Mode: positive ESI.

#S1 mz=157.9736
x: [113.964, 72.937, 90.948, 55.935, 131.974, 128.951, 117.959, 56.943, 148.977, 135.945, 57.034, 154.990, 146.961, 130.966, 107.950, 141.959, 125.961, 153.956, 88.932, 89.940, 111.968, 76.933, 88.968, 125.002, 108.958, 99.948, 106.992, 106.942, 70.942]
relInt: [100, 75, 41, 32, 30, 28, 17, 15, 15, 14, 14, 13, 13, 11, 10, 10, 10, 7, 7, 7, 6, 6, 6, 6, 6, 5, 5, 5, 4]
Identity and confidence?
Reads as inorganic or metal-containing ion. Confidence 0.80. Retention 0.2 min.

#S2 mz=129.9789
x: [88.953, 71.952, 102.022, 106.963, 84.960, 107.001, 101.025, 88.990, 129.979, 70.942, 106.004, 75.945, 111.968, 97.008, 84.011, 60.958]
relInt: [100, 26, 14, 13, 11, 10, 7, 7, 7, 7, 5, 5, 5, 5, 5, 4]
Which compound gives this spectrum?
Reads as nickel adduct ion (NiC3H6NO+). Confidence 0.81. Retention 0.2 min.

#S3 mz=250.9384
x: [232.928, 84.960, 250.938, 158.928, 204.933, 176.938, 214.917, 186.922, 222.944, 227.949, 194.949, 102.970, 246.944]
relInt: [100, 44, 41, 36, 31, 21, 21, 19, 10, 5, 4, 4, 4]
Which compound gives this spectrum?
Reads as inorganic or metal-containing ion. Confidence 0.80. Retention 0.2 min.

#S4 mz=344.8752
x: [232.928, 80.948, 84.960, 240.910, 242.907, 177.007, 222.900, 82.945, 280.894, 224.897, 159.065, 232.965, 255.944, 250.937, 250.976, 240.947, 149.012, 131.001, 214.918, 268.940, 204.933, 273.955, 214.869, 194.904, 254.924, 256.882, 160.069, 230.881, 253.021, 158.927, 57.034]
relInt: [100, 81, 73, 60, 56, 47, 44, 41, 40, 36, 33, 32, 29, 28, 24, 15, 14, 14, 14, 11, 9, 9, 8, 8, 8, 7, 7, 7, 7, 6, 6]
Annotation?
Reads as inorganic or metal-containing ion. Confidence 0.65. Retention 0.2 min.

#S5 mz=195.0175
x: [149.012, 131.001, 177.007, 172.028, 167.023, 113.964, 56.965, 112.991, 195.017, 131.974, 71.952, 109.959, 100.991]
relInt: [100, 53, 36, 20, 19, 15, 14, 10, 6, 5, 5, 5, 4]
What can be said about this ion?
Reads as metal adduct ion. Confidence 0.89. Retention 0.3 min.

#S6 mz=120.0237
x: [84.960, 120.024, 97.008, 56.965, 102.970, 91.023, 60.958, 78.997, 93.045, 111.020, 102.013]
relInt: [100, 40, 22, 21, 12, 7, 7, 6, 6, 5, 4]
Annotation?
Reads as inorganic or metal-containing ion. Confidence 0.80. Retention 0.3 min.

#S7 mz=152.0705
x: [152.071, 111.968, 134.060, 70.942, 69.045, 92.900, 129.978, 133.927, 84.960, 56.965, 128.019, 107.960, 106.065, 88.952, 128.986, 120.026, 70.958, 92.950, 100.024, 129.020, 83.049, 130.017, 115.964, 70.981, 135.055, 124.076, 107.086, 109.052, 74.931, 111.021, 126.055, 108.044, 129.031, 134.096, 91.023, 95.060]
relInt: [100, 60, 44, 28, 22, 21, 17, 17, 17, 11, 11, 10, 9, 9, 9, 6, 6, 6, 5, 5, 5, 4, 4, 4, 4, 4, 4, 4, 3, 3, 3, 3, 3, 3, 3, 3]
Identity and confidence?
The ion is C8H10NO2+. Some main peaks are unassigned, so the spectrum may be mixed. Retention 0.3 min.

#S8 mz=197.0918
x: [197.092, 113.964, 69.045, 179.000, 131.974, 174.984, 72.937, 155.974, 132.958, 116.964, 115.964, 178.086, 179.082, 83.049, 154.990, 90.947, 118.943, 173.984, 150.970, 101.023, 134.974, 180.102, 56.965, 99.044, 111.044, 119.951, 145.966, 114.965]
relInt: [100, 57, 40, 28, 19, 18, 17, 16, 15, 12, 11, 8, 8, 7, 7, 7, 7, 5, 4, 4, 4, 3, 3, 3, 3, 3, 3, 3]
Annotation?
Ion formula probably C9H13N2O3+. May be an in-source fragment. Some main peaks are unassigned, so the spectrum may be mixed. Retention 0.3 min.

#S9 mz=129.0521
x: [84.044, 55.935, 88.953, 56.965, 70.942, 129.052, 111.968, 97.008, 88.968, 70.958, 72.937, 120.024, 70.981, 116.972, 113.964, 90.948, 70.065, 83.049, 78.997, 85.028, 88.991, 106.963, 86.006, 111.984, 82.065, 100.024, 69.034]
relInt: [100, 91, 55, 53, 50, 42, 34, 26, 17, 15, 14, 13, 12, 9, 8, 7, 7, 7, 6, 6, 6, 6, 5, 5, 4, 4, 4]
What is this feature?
Ion formula probably C4H10NaO3+. The call may need more than this one scan. Some main peaks are unassigned, so the spectrum may be mixed. Retention 0.3 min.

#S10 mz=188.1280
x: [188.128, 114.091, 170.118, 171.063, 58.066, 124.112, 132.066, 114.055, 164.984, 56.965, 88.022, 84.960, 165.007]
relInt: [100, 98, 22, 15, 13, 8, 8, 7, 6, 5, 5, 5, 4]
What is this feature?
C9H18NO3+; most likely C9H17NO3 as [M+H]+. No structure assigned. Confidence 0.82. Retention 0.3 min.
Annotated peaks: m/z 188.128 C9H18NO3+ (precursor); m/z 170.118 C9H16NO2+ (loss of H2O); m/z 132.066 C5H10NO3+ (loss of C4H8); m/z 124.112 C8H14N+ (loss of CH2O2 + H2O); m/z 114.091 C6H12NO+ (loss of C3H6O2); m/z 114.055 C5H8NO2+ (loss of C4H10O); m/z 58.066 C3H8N+ (loss of C6H10O3)

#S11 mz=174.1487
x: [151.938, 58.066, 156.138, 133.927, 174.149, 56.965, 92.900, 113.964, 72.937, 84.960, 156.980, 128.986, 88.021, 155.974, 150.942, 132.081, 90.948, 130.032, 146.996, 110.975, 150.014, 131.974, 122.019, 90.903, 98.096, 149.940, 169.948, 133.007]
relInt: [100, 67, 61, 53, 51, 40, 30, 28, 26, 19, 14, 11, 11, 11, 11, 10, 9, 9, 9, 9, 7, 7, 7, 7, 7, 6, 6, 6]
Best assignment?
The ion is C9H20NO2+. Some main peaks are unassigned, so the spectrum may be mixed. Retention 0.4 min.

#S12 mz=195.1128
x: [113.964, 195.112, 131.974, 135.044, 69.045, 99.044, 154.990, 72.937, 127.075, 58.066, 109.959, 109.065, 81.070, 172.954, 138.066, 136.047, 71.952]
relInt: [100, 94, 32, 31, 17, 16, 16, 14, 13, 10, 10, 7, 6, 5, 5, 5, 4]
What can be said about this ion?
Ion formula probably C10H15N2O2+. Retention 0.4 min.

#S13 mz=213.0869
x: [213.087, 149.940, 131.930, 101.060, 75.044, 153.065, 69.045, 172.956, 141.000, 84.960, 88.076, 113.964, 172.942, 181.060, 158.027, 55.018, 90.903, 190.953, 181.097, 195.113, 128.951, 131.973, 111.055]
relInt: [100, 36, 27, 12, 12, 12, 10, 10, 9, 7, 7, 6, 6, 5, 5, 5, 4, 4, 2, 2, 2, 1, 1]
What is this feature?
Neutral losses: CH4O to 181.060, C2H4O2 to 153.065. Small ions: 101.060 C5H9O2+, 88.076 C4H10NO+, 75.044 C3H7O2+, 69.045 C3H5N2+, 55.018 C3H3O+. Retention 0.4 min.

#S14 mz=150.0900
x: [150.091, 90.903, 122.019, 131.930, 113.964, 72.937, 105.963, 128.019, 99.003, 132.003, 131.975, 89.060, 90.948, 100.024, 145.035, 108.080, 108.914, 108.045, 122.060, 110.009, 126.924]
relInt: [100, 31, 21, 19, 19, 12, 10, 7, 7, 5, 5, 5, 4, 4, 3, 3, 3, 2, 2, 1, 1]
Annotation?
Neutral losses: C2H2O to 108.080. Small ions: 108.080 C7H10N+, 108.045 C6H6NO+, 89.060 C4H9O2+. Retention 0.4 min.

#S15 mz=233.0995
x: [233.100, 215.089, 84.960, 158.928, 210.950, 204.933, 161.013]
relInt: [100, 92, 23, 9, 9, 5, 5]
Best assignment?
Ion formula probably C8H18NaO6+. Confidence 0.78. Retention 0.4 min.
Annotated peaks: m/z 233.100 C8H18NaO6+ (precursor); m/z 215.089 C8H16NaO5+ (loss of H2O)

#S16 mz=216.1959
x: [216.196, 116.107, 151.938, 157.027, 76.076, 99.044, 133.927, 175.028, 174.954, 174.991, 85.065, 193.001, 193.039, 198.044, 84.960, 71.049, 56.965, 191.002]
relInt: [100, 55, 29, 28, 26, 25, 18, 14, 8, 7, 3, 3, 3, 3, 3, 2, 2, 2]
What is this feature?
C12H26NO2+; most likely C12H25NO2 as [M+H]+. No structure assigned. Confidence 0.79. Retention 0.5 min.
Annotated peaks: m/z 216.196 C12H26NO2+ (precursor); m/z 116.107 C6H14NO+ (loss of C6H12O); m/z 99.044 C5H7O2+ (loss of C7H19N); m/z 85.065 C5H9O+ (loss of C7H17NO); m/z 76.076 C3H10NO+ (loss of C9H16O); m/z 71.049 C4H7O+ (loss of C8H19NO)
Chance of each structure for C12H25NO2 [M+H]+: 1-(2-hydroxypropyl)-2,2,6,6-tetramethylpiperidin-4-ol, CC(O)CN1C(C)(C)CC(O)CC1(C)C, p=0.39; 1-(3-hydroxypropyl)-2,2,6,6-tetramethylpiperidin-4-ol, CC1(C)CC(O)CC(C)(C)N1CCCO (in silico), p=0.05; none of these, p=0.56

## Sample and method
Acquired on: Q Exactive
Run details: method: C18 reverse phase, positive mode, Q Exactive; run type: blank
Dataset: ONR Primary - plasma
